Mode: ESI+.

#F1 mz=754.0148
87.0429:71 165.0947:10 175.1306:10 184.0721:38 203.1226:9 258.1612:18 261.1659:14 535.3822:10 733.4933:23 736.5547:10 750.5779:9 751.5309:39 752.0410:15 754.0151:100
Not annotated. Eluted at 750 s.

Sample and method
Instrument: maXis
Run type: pooled QC
Data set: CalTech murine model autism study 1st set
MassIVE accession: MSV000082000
